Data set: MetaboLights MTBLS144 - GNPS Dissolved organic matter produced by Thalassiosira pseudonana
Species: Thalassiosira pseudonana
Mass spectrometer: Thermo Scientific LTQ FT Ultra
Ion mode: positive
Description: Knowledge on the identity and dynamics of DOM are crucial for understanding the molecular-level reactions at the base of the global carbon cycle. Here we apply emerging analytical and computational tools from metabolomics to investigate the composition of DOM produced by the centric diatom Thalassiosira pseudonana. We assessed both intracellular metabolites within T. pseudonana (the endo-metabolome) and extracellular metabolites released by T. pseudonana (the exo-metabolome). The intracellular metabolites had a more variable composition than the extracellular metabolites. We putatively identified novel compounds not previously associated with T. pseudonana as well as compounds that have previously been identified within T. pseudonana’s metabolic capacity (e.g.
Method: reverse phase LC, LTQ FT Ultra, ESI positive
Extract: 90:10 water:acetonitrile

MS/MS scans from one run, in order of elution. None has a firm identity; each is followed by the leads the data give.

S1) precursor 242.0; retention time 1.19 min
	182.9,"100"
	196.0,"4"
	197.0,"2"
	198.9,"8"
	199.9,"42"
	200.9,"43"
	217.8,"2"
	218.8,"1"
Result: Likely inorganic or metal-containing ion.

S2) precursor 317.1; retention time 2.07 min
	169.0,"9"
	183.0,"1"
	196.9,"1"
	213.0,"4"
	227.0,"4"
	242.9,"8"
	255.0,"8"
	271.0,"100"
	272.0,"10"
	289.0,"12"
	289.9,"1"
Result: Likely inorganic or metal-containing ion.

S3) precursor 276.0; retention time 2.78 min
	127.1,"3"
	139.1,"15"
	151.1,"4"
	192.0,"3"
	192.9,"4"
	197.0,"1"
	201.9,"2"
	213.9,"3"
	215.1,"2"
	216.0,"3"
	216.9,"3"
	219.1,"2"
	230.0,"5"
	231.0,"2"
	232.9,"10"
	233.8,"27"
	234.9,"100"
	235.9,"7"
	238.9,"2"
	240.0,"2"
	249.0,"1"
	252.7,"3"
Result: Likely inorganic or metal-containing ion.

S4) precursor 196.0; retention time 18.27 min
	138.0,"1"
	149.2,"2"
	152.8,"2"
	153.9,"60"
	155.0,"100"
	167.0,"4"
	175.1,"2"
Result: Likely inorganic or metal-containing ion.

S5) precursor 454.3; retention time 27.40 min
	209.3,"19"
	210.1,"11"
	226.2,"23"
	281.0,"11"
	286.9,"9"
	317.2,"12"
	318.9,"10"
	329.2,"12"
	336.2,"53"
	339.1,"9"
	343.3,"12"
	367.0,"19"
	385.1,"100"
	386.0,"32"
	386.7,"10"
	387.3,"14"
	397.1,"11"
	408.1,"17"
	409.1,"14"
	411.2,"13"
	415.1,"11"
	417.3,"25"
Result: Best ion formula, uncertain: C21H45NO7P+. This scan alone may not settle the call.
